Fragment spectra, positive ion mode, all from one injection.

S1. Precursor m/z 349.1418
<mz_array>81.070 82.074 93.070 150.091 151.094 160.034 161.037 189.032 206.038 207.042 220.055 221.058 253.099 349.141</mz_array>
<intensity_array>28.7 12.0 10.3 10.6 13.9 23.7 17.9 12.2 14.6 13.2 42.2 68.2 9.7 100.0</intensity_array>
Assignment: Low-mass fragments fit 150.091 C9H12NO+, 93.070 C7H9+, 81.070 C6H9+. Elutes at 347 s.

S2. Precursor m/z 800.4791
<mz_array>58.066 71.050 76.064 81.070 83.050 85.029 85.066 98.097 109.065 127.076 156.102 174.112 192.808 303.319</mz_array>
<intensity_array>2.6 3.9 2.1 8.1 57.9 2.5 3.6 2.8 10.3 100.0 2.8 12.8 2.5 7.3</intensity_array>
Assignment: Fragment formulas: 174.112 C8H16NO3+, 127.076 C7H11O2+, 109.065 C7H9O+, 83.050 C5H7O+. [M+H]+ of C41H69NO14; a weak lead is CCCCCC(=O)OC1(C)CC(OC2C(C)OC(OC3C(CC=O)CC(C)C(O)C=CC=CCC(C)OC(=O)CC(O)C3OC)C(O)C2N(C)C)OC(C)C1O or something close to it. Elutes at 382 s.
Structure candidates for C41H69NO14 [M+H]+, most likely first: 19% Leucomycin A13, CCCCCC(=O)OC1C(C)OC(OC2C(C)OC(OC3C(CC=O)CC(C)C(O)C=CC=CCC(C)OC(=O)CC(O)C3OC)C(O)C2N(C)C)CC1(C)O | 6% CCC(=O)OC1CC(=O)OC(C)CC=CC=CC(O)C(C)CC(CC)C(OC2OC(C)C(OC3CC(C)(O)C(OC(=O)CC)C(C)O3)C(N(C)C)C2O)C1OC | 3% CCCCCC(=O)OC1(C)CC(OC2C(C)OC(OC3C(CC=O)CC(C)C(O)C=CC=CCC(C)OC(=O)CC(O)C3OC)C(O)C2N(C)C)OC(C)C1O | 72% not listed

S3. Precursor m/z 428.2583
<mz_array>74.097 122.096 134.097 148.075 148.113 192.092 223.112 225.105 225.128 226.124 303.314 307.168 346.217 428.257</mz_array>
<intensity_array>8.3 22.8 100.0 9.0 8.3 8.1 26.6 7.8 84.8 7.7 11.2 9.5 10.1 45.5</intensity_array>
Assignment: Best ion formula, uncertain: C29H34NO2+. Likely class: Steroids and steroid derivatives. Elutes at 355 s.

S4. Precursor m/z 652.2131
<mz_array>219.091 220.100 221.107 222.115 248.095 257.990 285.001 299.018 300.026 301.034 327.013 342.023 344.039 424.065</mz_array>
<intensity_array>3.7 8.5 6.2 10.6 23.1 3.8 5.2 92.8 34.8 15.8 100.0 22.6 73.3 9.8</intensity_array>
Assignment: C32H39BrN5O5+; most likely C32H38BrN5O5 as [M+H]+. No structure assigned. Elutes at 344 s.
Structure candidates for C32H38BrN5O5 [M+H]+, most likely first: 7% CC(C)CC1C(=O)N2CCCC2C2(O)OC(NC(=O)C3=CN(C)C4Cc5c(Br)[nH]c6cccc(c56)C4=C3)(C(C)C)C(=O)N12 (in silico) | 3% CCC(C)C1C(=O)N2CCCC2C2(O)OC(NC(=O)C3=CN(C)C4Cc5c(Br)[nH]c6cccc(c56)C4=C3)(C(C)C)C(=O)N12 (in silico) | 90% not listed

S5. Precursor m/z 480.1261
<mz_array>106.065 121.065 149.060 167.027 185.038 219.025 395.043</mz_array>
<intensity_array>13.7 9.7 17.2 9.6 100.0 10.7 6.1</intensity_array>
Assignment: Low-mass fragments fit 121.065 C8H9O+, 106.065 C7H8N+. Elutes at 360 s.

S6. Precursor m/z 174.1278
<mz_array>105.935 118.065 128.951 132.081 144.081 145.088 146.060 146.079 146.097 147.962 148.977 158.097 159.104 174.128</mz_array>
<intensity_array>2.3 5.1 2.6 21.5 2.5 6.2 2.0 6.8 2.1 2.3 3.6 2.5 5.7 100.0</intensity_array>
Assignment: [M+H]+ of C12H15N, probably 2,2,4-Trimethyl-1,2-dihydroquinoline, CC1=CC(C)(C)Nc2ccccc21. Likely class: Quinolines and derivatives. Elutes at 391 s.
Structure candidates for C12H15N [M+H]+, most likely first: 89% 2,2,4-Trimethyl-1,2-dihydroquinoline, CC1=CC(C)(C)Nc2ccccc21 | 11% not listed

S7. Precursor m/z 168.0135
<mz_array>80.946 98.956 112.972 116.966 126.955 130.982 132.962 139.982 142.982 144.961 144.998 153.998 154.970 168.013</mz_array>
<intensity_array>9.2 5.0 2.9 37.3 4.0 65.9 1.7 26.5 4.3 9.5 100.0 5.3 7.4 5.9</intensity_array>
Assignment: Likely inorganic or metal-containing ion. Elutes at 323 s.

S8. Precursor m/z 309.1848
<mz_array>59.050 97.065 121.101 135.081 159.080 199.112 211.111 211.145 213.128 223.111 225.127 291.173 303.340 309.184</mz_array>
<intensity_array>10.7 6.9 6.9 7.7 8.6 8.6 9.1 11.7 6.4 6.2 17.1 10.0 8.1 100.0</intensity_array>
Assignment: Tentatively Gestrinone, C#CC1(O)CCC2C3CCC4=CC(=O)CCC4=C3C=CC21CC (C21H24O2, [M+H]+). Likely class: Steroids and steroid derivatives. Elutes at 370 s.
Structure candidates for C21H24O2 [M+H]+, most likely first: 67% Gestrinone, C#CC1(O)CCC2C3CCC4=CC(=O)CCC4=C3C=CC21CC | 6% C#CC1(O)C(C)CC2C3CCC4=CC(=O)CCC4=C3C=CC21C | 27% not listed

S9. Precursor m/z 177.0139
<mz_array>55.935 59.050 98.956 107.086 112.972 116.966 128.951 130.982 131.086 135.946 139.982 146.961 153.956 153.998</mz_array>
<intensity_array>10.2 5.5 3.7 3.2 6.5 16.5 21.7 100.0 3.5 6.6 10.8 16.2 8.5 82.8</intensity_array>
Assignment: Likely inorganic or metal-containing ion. Elutes at 391 s.

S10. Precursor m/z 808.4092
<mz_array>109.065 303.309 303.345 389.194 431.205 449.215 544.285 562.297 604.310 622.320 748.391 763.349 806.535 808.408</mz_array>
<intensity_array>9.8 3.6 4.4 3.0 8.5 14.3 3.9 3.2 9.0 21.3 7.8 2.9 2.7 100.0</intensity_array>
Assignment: [M+Na]+ of C39H63NO15; a weak lead is Leucomycin A8, COC1C(OC(C)=O)CC(=O)OC(C)CC=CC=CC(O)C(C)CC(CC=O)C1OC1OC(C)C(OC2CC(C)(O)C(OC(C)=O)C(C)O2)C(N(C)C)C1O or something close to it. Likely class: Carboxylic acids and derivatives. Elutes at 324 s.
Structure candidates for C39H63NO15 [M+Na]+, most likely first: 25% Leucomycin A8, COC1C(OC(C)=O)CC(=O)OC(C)CC=CC=CC(O)C(C)CC(CC=O)C1OC1OC(C)C(OC2CC(C)(O)C(OC(C)=O)C(C)O2)C(N(C)C)C1O | 15% COC1C(O)CC(=O)OC(C)CC=CC=CC(OC(C)=O)C(C)CC(CC=O)C1OC1OC(C)C(OC2CC(C)(O)C(OC(C)=O)C(C)O2)C(N(C)C)C1O | 12% COC1C(OC(C)=O)CC(=O)OC(C)CC=CC=CC(O)C(C)CC(CC=O)C1OC1OC(C)C(OC2CC(C)(OC(C)=O)C(O)C(C)O2)C(N(C)C)C1O | 48% not listed

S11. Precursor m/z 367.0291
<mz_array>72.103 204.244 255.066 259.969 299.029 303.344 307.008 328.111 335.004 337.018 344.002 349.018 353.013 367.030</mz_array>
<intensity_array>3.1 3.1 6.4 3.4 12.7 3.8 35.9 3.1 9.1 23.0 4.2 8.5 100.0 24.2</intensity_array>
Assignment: Tentative formulas, best first: C21H13Cl2O2+ (score 0.10, explains 54%); C15H16BrN2O4+ (score 0.09, explains 54%). Precursor loses CH2O to 337.018, C2H4O2 to 307.008. Elutes at 339 s.

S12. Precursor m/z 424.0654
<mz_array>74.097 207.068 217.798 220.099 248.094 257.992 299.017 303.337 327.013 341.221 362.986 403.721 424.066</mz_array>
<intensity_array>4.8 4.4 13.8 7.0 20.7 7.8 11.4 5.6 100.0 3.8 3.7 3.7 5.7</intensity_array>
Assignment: Peaks explained: 327.013 C16H12BrN2O+, 299.017 C15H12BrN2+, 257.992 C13H9BrN+. Best ion formula, uncertain: C21H19BrN3O2+. Possibly formed in the source. Elutes at 383 s.

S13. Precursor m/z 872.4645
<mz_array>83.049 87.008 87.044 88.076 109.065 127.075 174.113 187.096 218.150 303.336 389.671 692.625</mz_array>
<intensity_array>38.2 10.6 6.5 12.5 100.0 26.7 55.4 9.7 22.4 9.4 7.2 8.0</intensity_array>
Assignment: [M+H]+ of C43H69NO17; a weak lead is CCC(=O)OC1C=CC2OC2CC(C)OC(=O)CC(OC(C)=O)C(OC)C(OC2OC(C)C(OC3CC(C)(O)C(OC(=O)CC)C(C)O3)C(N(C)C)C2O)C(CC=O)CC1C or something close to it. Likely class: Carboxylic acids and derivatives. Elutes at 392 s.
Structure candidates for C43H69NO17 [M+H]+, most likely first: 15% CCC(=O)OC1C=CC2OC2CC(C)OC(=O)CC(OC(C)=O)C(OC)C(OC2OC(C)C(OC3CC(C)(O)C(OC(=O)CC)C(C)O3)C(N(C)C)C2O)C(CC=O)CC1C | 10% CCC(=O)OC1C=CC2OC2CC(C)OC(=O)CC(OC(=O)CC)C(OC)C(OC2OC(C)C(OC3CC(C)(O)C(OC(C)=O)C(C)O3)C(N(C)C)C2O)C(CC=O)CC1C | 75% not listed

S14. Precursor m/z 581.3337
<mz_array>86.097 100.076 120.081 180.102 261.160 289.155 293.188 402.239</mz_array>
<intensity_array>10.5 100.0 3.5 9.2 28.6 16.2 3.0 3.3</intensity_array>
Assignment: Main product ions: 289.155 C16H21N2O3+, 261.160 C15H21N2O2+, 100.076 C5H10NO+, 86.097 C5H12N+. [M+H]+ of C32H44N4O6; probably COC(=O)C(Cc1ccccc1)NC(=O)C(CC(C)C)NC(=O)C(CCc1ccccc1)NC(=O)CN1CCOCC1 or a near isomer. Likely class: Carboxylic acids and derivatives. Elutes at 386 s.
Structure candidates for C32H44N4O6 [M+H]+, most likely first: 75% COC(=O)C(Cc1ccccc1)NC(=O)C(CC(C)C)NC(=O)C(CCc1ccccc1)NC(=O)CN1CCOCC1 | 25% not listed

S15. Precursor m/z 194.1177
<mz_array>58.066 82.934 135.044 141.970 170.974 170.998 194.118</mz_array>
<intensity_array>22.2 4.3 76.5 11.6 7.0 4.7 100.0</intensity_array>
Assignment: Tentatively (4-carboxyphenyl)methyl-trimethylazanium, C[N+](C)(C)Cc1ccc(C(=O)O)cc1 (C11H16NO2, [M]+). Elutes at 333 s.
Structure candidates for C11H16NO2 [M]+, most likely first: 56% (4-carboxyphenyl)methyl-trimethylazanium, C[N+](C)(C)Cc1ccc(C(=O)O)cc1 | 6% (3-carboxyphenyl)methyl-trimethylazanium, C[N+](C)(C)Cc1cccc(C(=O)O)c1 | 38% not listed

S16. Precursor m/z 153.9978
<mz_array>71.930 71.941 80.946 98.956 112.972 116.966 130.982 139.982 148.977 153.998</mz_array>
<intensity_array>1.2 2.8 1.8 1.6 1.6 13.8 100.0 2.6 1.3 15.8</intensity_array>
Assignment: Likely inorganic or metal-containing ion. Elutes at 418 s.

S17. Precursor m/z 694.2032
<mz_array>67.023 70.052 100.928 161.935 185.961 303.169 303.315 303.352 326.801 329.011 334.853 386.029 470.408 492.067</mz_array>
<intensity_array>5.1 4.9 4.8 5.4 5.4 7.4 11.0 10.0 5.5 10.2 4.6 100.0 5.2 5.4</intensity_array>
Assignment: Best ion formula, uncertain: C32H40BrN5NaO6+. What was isolated is the M+2 isotope of that ion. Elutes at 364 s.

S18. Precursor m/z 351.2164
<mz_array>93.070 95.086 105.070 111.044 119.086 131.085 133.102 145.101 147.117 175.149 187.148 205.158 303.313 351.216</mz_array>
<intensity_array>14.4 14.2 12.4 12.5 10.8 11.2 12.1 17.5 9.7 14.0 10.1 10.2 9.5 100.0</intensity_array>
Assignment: Tentatively Andrographolide, C=C1CCC2C(C)(CO)C(O)CCC2(C)C1CC=C1C(=O)OCC1O (C20H30O5, [M+H]+). Elutes at 342 s.
Structure candidates for C20H30O5 [M+H]+, most likely first: 52% Andrographolide, C=C1CCC2C(C)(CO)C(O)CCC2(C)C1CC=C1C(=O)OCC1O | 11% CC12CCC3C(C)(CO)C(O)CCC3(C)C1CC(C1=CCOC1=O)O2 | 6% C=C1CCC2C(C(C)CC(O)C2(C)CO)C1CC=C1C(=O)OCC1O | 3% C=C1CCC2C(C)(CO)C(O)CCC2(C)C1CC(O)C1=CCOC1=O | 28% not listed

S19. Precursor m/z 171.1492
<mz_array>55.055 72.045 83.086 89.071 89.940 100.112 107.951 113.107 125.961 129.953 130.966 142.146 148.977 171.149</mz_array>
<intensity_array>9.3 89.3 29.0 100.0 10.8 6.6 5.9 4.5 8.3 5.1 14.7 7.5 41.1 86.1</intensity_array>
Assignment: C9H19N2O+; most likely C9H18N2O as [M+H]+. No structure assigned. Elutes at 410 s.
Structure candidates for C9H18N2O [M+H]+, most likely first: 49% 3-Cyclohexyl-1,1-dimethylurea, CN(C)C(=O)NC1CCCCC1 | 51% not listed

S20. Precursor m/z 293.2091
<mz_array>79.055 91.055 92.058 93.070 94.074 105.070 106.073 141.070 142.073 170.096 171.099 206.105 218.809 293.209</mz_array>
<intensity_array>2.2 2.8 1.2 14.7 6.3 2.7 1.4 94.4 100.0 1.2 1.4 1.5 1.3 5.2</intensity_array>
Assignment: Composition C21H26N+; not identified further. Likely class: Naphthalenes. What was isolated is the M+1 isotope of that ion. Elutes at 409 s.

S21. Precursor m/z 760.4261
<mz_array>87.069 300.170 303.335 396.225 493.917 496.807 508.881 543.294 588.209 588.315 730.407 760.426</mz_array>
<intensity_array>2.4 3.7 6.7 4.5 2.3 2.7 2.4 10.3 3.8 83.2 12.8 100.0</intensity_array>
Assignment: [M+Na]+ of C40H59N5O8; a weak lead is CC(C)CC(NC(=O)C(CCc1ccccc1)NC(=O)CN1CCOCC1)C(=O)NC(Cc1ccccc1)C(=O)NC(CC(C)C)C(=O)C(C)(O)CO or something close to it. Likely class: Carboxylic acids and derivatives. Elutes at 389 s.
Structure candidates for C40H59N5O8 [M+Na]+, most likely first: 70% CC(C)CC(NC(=O)C(CCc1ccccc1)NC(=O)CN1CCOCC1)C(=O)NC(Cc1ccccc1)C(=O)NC(CC(C)C)C(=O)C(C)(O)CO | 30% not listed

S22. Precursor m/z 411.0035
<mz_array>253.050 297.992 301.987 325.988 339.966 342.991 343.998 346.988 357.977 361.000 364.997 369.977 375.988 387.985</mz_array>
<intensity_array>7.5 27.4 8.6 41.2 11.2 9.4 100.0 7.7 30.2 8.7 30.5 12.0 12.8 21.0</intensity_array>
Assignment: Likely inorganic or metal-containing ion. Elutes at 406 s.

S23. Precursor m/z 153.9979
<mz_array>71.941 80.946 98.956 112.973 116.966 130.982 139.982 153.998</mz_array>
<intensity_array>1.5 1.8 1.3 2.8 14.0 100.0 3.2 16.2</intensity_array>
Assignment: Likely inorganic or metal-containing ion. Elutes at 366 s.

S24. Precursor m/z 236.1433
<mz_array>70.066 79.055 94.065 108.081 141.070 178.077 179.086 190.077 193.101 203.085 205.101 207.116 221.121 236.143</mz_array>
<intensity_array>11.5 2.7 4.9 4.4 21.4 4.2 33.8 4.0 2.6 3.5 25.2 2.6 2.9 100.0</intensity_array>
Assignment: Assigned ions: 205.101 C16H13+, 179.086 C14H11+, 141.070 C11H9+, 70.066 C4H8N+. C17H18N+; most likely C17H17N as [M+H]+. No structure assigned. Elutes at 402 s.

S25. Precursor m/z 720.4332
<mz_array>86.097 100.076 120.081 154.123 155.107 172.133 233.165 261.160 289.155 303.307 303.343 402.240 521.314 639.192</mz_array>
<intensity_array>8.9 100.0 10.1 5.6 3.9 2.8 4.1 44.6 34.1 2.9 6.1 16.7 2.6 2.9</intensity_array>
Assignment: [M+H]+ of C40H57N5O7; probably Carfilzomib, CC(C)CC(NC(=O)C(CCc1ccccc1)NC(=O)CN1CCOCC1)C(=O)NC(Cc1ccccc1)C(=O)NC(CC(C)C)C(=O)C1(C)CO1 or a near isomer. Likely class: Polypeptides. Elutes at 398 s.
Structure candidates for C40H57N5O7 [M+H]+, most likely first: 80% Carfilzomib, CC(C)CC(NC(=O)C(CCc1ccccc1)NC(=O)CN1CCOCC1)C(=O)NC(Cc1ccccc1)C(=O)NC(CC(C)C)C(=O)C1(C)CO1 | 20% not listed

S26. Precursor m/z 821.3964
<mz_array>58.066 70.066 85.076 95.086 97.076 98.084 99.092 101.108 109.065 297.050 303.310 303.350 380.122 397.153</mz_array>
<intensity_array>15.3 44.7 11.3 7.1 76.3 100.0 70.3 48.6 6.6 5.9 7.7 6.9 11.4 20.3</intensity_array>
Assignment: Tentatively COC1C=COC2(C)Oc3c(C)c(O)c4c(c3C2=O)C(=O)C(C=NN2CCN(C)CC2)=C(NC(=O)C(C)=CC=CC(C)C(O)C(C)C(O)C(C)C(OC(C)=O)C1C)C4=O (C43H56N4O12, [M+H]+). Likely class: Naphthofurans. Elutes at 403 s.
Structure candidates for C43H56N4O12 [M+H]+, most likely first: 65% COC1C=COC2(C)Oc3c(C)c(O)c4c(c3C2=O)C(=O)C(C=NN2CCN(C)CC2)=C(NC(=O)C(C)=CC=CC(C)C(O)C(C)C(O)C(C)C(OC(C)=O)C1C)C4=O | 35% not listed

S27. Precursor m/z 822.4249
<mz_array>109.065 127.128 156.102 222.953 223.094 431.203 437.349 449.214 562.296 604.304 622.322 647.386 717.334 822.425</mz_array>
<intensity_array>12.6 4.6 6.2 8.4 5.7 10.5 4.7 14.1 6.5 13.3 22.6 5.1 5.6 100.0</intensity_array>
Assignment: C40H65NNaO15+; most likely C40H65NO15 as [M+Na]+. No structure assigned. Elutes at 344 s.
Structure candidates for C40H65NO15 [M+Na]+, most likely first: 10% Leucomycin A6, CCC(=O)OC1C(C)OC(OC2C(C)OC(OC3C(CC=O)CC(C)C(O)C=CC=CCC(C)OC(=O)CC(OC(C)=O)C3OC)C(O)C2N(C)C)CC1(C)O | 90% not listed

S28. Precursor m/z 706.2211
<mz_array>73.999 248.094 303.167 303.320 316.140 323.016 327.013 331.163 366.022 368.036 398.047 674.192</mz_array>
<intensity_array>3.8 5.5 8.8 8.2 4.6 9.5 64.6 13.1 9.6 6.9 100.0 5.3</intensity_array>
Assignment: C33H42BrN5NaO6+; most likely C33H42BrN5O6 as [M+Na]+. No structure assigned. Likely class: Ergoline and derivatives. Another ion of the same compound would help confirm this. Elutes at 383 s.

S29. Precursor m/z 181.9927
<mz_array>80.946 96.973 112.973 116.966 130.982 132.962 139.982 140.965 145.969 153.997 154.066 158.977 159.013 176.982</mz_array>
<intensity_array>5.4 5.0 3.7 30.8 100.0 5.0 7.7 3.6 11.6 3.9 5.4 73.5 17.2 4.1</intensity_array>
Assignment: Likely inorganic or metal-containing ion. Elutes at 384 s.

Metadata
Acquired on: Q Exactive HF
Study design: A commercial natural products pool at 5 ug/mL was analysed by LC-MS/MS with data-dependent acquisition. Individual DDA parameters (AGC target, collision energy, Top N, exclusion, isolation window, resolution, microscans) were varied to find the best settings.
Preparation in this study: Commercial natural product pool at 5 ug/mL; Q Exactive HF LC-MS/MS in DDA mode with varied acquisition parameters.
Sample: material: commercial natural products pool; dose: 5 ug/mL; method: DDA, Top 7
Study: LC-MS/MS DDA Method Optimization Natural Products
